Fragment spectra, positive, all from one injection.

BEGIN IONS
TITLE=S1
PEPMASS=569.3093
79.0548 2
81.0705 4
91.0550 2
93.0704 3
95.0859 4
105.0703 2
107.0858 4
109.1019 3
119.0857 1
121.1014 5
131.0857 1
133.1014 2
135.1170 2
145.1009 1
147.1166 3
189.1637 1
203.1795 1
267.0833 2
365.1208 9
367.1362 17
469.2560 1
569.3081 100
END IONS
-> Low-mass fragments fit 121.1014 C9H13+, 109.1019 C8H13+, 107.0858 C8H11+, 95.0859 C7H11+, 81.0705 C6H9+. Formula candidates: C26H50O11P+, score 0.53; C31H46NaO8+, score 0.09. If right, neutral C26H49O11P, [M+H]+. Observed at 7.6 min.

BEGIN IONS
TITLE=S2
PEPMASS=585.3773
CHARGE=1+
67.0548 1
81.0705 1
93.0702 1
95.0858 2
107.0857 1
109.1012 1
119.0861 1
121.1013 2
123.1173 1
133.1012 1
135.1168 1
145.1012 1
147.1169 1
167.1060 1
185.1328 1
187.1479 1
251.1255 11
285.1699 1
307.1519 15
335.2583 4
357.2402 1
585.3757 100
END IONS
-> Low-mass fragments fit 121.1013 C9H13+, 109.1012 C8H13+, 107.0857 C8H11+, 95.0858 C7H11+, 93.0702 C7H9+. Formula candidates: C33H54NaO7+, score 0.18. Observed at 8.3 min.

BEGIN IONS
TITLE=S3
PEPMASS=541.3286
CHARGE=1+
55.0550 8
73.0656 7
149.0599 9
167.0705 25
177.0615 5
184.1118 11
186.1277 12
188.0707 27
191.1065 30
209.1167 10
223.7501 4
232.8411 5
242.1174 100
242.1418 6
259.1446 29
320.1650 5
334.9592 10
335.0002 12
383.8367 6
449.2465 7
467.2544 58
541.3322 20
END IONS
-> Low-mass fragments fit 73.0656 C4H9O+, 55.0550 C4H7+. Formula candidates: C31H45N2O6+, score 0.09. Observed at 7.0 min.

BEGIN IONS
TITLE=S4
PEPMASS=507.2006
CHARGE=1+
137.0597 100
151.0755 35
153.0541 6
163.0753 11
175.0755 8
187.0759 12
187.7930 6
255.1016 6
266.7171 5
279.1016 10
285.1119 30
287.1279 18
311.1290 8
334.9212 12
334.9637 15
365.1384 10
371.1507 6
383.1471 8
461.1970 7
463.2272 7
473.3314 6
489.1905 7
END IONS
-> C29H31O8+; most likely C29H30O8 as [M+H]+. No structure assigned. Confidence 0.87. Observed at 6.5 min.

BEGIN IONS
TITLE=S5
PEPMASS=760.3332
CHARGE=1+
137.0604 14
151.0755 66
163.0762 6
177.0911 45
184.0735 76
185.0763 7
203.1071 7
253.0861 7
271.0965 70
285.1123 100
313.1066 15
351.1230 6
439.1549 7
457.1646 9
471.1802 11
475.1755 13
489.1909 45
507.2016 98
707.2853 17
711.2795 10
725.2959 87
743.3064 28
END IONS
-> Losses from the precursor: NH3 to 743.3064, H2O + NH3 to 725.2959. Low-mass fragments fit 137.0604 C8H9O2+. Observed at 7.5 min.

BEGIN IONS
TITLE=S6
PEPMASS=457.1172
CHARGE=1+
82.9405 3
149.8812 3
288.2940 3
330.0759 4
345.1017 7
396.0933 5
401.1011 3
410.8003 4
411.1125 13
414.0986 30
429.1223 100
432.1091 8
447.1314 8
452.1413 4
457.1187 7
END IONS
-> Losses from the precursor: CO to 429.1223, CH2O2 to 411.1125. Formula candidates: C20H25O10S+, score 0.21. Observed at 6.9 min.

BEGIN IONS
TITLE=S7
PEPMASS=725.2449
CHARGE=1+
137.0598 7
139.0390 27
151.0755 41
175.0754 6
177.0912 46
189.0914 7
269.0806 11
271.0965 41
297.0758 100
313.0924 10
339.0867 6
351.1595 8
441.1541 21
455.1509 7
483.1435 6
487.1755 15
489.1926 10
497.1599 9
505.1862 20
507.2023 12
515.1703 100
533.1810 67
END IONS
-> Low-mass fragments fit 139.0390 C7H7O3+. Formula candidates: C37H41O15+, score 0.53. If right, neutral C37H40O15, [M+H]+. Observed at 6.0 min.

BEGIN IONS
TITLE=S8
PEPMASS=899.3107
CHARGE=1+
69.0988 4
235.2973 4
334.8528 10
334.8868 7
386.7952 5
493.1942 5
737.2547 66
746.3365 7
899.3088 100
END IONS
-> C46H52NaO17+; most likely C46H52O17 as [M+Na]+. No structure assigned. This ion alone may not settle the call. Confidence 0.86. Observed at 6.0 min.

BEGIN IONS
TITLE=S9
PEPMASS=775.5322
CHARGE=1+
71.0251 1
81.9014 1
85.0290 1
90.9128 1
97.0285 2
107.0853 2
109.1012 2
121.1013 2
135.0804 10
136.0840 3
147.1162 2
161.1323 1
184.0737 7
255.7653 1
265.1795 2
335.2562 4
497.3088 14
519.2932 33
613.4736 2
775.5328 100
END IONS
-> Low-mass fragments fit 147.1162 C11H15+, 121.1013 C9H13+, 109.1012 C8H13+, 107.0853 C8H11+, 97.0285 C5H5O2+. Observed at 8.4 min.

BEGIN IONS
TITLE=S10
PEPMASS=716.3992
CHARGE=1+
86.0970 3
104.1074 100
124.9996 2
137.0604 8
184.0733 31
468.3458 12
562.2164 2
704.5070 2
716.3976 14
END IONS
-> Low-mass fragments fit 137.0604 C8H9O2+, 104.1074 C5H14NO+. Often a marker: 104.1074 (choline); isomers are possible. Formula candidates: C37H59NNaO11+, score 0.34; C39H58NO11+, score 0.18; C32H63NO14P+, score 0.13. Observed at 5.8 min.

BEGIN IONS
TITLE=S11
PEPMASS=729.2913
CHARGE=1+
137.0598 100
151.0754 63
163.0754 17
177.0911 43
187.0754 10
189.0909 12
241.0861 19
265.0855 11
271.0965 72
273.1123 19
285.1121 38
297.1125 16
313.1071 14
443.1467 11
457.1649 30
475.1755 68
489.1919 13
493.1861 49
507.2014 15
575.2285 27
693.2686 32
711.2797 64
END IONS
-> Losses from the precursor: H2O to 711.2797, 2 H2O to 693.2686. Tentatively COc1cc(CC2COC(=O)C2Cc2cc(OC)c(O)c(-c3cc(CC4C(=O)OCC4Cc4ccc(OC)c(OC)c4)cc(OC)c3O)c2)ccc1O or a related isomer (C41H44O12, [M+H]+). Likely class: Furanoid lignans. Confidence 0.52. Observed at 7.4 min.
Chance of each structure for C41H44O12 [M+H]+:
COc1cc(CC2COC(=O)C2Cc2cc(OC)c(O)c(-c3cc(CC4C(=O)OCC4Cc4ccc(OC)c(OC)c4)cc(OC)c3O)c2)ccc1O 0.08
COc1cc(CC2C(=O)OCC2Cc2cc(OC)c(O)c(-c3cc(CC4C(=O)OCC4Cc4ccc(OC)c(OC)c4)cc(OC)c3O)c2)ccc1O 0.08
other 0.84

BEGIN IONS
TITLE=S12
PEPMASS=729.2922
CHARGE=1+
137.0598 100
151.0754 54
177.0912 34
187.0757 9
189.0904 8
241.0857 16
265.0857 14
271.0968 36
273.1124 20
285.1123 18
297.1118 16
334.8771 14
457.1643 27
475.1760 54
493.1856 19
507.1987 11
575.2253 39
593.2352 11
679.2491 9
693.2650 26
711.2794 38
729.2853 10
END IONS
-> Tentatively COc1cc(CC2COC(=O)C2Cc2cc(OC)c(O)c(-c3cc(CC4C(=O)OCC4Cc4ccc(OC)c(OC)c4)cc(OC)c3O)c2)ccc1O or a related isomer (C41H44O12, [M+H]+). Likely class: Furanoid lignans. Confidence 0.52. Observed at 6.3 min.
Chance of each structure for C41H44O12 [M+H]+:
COc1cc(CC2COC(=O)C2Cc2cc(OC)c(O)c(-c3cc(CC4C(=O)OCC4Cc4ccc(OC)c(OC)c4)cc(OC)c3O)c2)ccc1O 0.06
COc1cc(CC2C(=O)OCC2Cc2cc(OC)c(O)c(-c3cc(CC4C(=O)OCC4Cc4ccc(OC)c(OC)c4)cc(OC)c3O)c2)ccc1O 0.06
other 0.88

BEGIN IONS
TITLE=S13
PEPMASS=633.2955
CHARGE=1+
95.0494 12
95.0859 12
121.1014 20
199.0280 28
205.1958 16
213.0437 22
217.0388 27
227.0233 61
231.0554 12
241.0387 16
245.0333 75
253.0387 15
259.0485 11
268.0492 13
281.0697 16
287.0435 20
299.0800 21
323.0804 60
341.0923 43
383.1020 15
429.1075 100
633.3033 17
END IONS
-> Low-mass fragments fit 121.1014 C9H13+, 95.0859 C7H11+, 95.0494 C6H7O+. Formula candidates: C30H51O10P2+, score 0.11. Observed at 8.5 min.

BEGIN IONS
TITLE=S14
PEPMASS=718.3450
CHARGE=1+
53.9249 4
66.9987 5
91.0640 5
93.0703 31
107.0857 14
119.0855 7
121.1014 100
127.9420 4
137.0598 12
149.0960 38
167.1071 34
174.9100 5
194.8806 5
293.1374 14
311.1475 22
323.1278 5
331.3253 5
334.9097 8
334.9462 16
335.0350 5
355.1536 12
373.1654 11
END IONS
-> Low-mass fragments fit 121.1014 C9H13+, 119.0855 C9H11+, 107.0857 C8H11+, 93.0703 C7H9+. Observed at 6.5 min.

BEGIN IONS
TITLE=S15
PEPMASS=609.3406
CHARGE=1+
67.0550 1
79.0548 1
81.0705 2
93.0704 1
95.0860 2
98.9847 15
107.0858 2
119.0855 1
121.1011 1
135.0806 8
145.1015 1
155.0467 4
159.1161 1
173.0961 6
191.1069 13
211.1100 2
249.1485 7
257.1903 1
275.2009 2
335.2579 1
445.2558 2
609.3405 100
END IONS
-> Low-mass fragments fit 135.0806 C9H11O+, 121.1011 C9H13+, 107.0858 C8H11+, 95.0860 C7H11+, 81.0705 C6H9+. Formula candidates: C29H54O11P+, score 0.26. Observed at 8.4 min.

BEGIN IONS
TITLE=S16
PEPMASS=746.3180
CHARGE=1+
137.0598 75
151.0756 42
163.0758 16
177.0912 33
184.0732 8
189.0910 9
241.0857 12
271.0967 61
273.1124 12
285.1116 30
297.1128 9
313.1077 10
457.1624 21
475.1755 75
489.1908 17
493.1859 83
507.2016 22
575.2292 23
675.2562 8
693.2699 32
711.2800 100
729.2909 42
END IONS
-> Losses from the precursor: NH3 to 729.2909, H2O + NH3 to 711.2800. Tentatively COc1cc(CC2C(=O)OCC2Cc2cc(OC)c(O)c(-c3cc(CC4C(=O)OCC4Cc4ccc(OC)c(OC)c4)cc(OC)c3O)c2)ccc1O or a related isomer (C41H44O12, [M+NH4]+). Likely class: Furanoid lignans. Confidence 0.52. Observed at 7.4 min.
Chance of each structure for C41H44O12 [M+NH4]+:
COc1cc(CC2COC(=O)C2Cc2cc(OC)c(O)c(-c3cc(CC4C(=O)OCC4Cc4ccc(OC)c(OC)c4)cc(OC)c3O)c2)ccc1O 0.14
COc1cc(CC2C(=O)OCC2Cc2cc(OC)c(O)c(-c3cc(CC4C(=O)OCC4Cc4ccc(OC)c(OC)c4)cc(OC)c3O)c2)ccc1O 0.09
other 0.77

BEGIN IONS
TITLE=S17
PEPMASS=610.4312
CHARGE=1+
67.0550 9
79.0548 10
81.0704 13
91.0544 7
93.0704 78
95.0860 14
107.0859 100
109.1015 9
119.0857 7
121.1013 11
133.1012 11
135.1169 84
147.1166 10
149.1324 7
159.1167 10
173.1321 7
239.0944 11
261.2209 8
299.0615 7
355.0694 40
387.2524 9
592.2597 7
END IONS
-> C34H60NO8+; most likely C34H56O8 as [M+NH4]+. No structure assigned. Confidence 0.85. Observed at 7.8 min.

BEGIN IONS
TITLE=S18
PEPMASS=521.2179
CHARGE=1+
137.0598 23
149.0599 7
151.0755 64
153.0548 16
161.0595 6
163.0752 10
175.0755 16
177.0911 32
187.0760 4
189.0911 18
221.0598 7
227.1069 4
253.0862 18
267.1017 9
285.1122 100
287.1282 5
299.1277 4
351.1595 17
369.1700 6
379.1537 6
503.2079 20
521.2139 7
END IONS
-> Losses from the precursor: H2O to 503.2079. C30H33O8+; most likely C30H32O8 as [M+H]+. No structure assigned. Confidence 0.83. Observed at 5.7 min.

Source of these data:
Species: Forsythia
Acquired on: Orbitrap Fusion
Run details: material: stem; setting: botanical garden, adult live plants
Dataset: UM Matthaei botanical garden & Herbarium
Keywords: Plant peptides
